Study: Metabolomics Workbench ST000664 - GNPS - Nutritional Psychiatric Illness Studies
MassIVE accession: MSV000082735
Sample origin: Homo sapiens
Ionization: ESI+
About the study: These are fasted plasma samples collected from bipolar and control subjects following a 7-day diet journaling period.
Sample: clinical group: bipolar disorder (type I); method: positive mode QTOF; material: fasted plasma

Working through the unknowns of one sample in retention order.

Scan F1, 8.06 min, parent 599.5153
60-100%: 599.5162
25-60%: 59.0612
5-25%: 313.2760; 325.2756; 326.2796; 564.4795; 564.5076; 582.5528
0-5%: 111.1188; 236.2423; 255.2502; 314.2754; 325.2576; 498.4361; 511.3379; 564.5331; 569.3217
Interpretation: Losses from the precursor: H2O + NH3 to 564.4795. Low-mass fragments fit 59.0612 C2H7N2+.

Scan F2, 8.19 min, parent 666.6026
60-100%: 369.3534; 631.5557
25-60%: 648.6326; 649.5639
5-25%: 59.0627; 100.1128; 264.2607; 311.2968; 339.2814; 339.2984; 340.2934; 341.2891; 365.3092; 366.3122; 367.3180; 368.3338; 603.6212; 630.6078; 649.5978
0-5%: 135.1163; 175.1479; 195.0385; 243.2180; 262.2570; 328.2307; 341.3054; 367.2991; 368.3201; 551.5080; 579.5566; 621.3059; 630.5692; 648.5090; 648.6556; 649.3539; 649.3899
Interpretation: Ion formula probably C41H80NO5+.

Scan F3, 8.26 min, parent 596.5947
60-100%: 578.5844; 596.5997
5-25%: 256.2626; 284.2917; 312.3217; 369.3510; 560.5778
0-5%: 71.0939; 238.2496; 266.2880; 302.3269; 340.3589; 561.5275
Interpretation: Likely the lipid Cer 38:0;O2 (C38H77NO3, [M+H]+).
Fragment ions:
- 596.5997 C38H78NO3+ (precursor)
- 578.5844 C38H76NO2+ (H2O lost)
- 560.5778 C38H74NO+ (2 H2O lost)
- 340.3589 C22H46NO+
- 256.2626 C16H34NO+

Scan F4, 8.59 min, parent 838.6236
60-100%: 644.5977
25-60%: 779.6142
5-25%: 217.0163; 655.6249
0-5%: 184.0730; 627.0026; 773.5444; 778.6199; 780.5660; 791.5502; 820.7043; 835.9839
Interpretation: Tentatively the lipid PC 38:1 (C46H90NO8P, [M+Na]+). This ion alone may not settle the call.

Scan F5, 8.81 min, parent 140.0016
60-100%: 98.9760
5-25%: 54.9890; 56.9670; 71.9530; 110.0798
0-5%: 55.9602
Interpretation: Likely inorganic or metal-containing ion.

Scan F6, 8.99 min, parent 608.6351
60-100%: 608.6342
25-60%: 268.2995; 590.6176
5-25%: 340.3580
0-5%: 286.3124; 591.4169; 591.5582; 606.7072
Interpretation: C40H82NO2+; most likely C40H81NO2 as [M+H]+. No structure assigned. Class: Fatty Acyls.
Possible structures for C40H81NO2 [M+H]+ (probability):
- N-[(2S,3R)-3-hydroxyoctadecan-2-yl]docosanamide, CCCCCCCCCCCCCCCCCCCCCC(=O)NC(C)C(O)CCCCCCCCCCCCCCC 30%
- CCCCCCCCCCCCCCCCCCCCCC(=O)NC(CO)CCCCCCCCCCCCCCCC (in silico) 5%
- not listed 65%
Fragment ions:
- 608.6342 C40H82NO2+ (precursor)
- 340.3580 C22H46NO+
- 286.3124 C18H40NO+
- 268.2995 C18H38N+

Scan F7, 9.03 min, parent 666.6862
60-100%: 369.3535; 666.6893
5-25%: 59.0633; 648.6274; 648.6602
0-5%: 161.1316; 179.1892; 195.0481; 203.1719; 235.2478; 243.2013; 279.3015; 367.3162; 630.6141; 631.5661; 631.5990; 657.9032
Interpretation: Tentative formulas, best first: C47H88N+ 0.13.

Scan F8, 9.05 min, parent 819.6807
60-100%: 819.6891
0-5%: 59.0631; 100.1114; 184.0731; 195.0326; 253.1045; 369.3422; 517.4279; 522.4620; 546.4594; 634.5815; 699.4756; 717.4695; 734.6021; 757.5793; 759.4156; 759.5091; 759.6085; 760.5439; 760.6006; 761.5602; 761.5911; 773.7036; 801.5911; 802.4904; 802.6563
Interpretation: Losses from the precursor: NH3 to 802.6563. Low-mass fragments fit 100.1114 C6H14N+.

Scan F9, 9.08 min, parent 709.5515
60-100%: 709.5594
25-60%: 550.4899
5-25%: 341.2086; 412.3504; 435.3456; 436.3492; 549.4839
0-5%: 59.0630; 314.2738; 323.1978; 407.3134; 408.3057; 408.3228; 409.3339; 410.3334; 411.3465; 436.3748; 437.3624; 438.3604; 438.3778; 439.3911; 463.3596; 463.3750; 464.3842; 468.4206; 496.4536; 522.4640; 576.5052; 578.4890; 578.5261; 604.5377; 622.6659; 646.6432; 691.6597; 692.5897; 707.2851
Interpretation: Ion formula C47H74NaO3+; adduct and structure open. This ion alone may not settle the call.

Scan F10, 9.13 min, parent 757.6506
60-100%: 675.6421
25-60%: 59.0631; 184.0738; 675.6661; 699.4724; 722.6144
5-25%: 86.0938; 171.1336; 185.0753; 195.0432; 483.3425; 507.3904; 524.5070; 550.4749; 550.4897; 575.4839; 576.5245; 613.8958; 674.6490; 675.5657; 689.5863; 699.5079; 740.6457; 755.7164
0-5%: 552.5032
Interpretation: Losses from the precursor: H2O + NH3 to 722.6144, C5H8 to 689.5863.

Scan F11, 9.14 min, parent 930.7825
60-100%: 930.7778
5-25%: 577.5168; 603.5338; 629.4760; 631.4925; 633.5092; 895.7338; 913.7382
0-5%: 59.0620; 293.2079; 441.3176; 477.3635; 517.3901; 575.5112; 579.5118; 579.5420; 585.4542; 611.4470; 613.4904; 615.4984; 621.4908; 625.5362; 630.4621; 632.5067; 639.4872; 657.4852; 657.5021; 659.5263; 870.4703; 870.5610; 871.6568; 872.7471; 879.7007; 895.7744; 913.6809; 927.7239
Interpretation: Ion formula probably C57H104NO8+.
Fragment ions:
- 930.7778 C57H104NO8+ (precursor)
- 659.5263 C41H71O6+
- 639.4872 C37H67O8+
- 633.5092 C39H69O6+
- 631.4925 C39H67O6+
- 629.4760 C39H65O6+
- 615.4984 C39H67O5+
- 603.5338 C39H71O4+
- 585.4542 C37H61O5+
- 577.5168 C37H69O4+
- 517.3901 C32H53O5+
- 441.3176 C32H41O+

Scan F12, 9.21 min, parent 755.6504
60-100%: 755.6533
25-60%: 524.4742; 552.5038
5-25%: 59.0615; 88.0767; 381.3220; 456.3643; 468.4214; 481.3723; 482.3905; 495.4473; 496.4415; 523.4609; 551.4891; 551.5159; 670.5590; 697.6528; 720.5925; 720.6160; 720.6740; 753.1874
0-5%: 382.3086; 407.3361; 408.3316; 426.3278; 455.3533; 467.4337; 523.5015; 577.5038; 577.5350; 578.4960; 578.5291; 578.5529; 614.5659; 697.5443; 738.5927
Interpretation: Losses from the precursor: H2O + NH3 to 720.6160. Low-mass fragments fit 88.0767 C4H10NO+, 59.0615 C2H7N2+.

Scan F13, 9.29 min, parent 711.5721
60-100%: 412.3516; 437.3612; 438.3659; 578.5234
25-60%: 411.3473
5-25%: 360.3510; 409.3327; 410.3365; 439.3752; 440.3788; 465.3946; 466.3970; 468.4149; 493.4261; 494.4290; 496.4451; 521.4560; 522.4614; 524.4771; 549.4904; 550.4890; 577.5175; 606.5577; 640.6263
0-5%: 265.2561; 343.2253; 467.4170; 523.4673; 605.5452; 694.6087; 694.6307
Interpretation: Ion formula probably C47H76NaO3+. This ion alone may not settle the call. Some main peaks are unassigned, so the spectrum may be mixed.

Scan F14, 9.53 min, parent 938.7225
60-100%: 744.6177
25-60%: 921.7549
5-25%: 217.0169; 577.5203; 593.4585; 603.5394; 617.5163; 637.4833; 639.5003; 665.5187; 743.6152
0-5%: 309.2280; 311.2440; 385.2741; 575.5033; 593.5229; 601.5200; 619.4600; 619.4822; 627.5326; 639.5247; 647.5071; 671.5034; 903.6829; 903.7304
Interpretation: Ion formula probably C61H96NO6+.
Fragment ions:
- 744.6177 C46H82NO6+ (C15H14 lost)
- 639.5003 C41H67O5+
- 637.4833 C41H65O5+
- 617.5163 C39H69O5+
- 593.4585 C39H61O4+
- 577.5203 C37H69O4+

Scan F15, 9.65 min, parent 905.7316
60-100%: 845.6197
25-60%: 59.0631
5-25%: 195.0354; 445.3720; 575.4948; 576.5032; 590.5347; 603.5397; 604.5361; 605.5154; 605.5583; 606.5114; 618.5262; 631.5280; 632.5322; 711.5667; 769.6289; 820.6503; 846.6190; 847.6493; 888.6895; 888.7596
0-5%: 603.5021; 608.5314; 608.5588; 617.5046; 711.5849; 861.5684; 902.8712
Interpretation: Ion formula probably C57H97N2O6+. This ion alone may not settle the call.
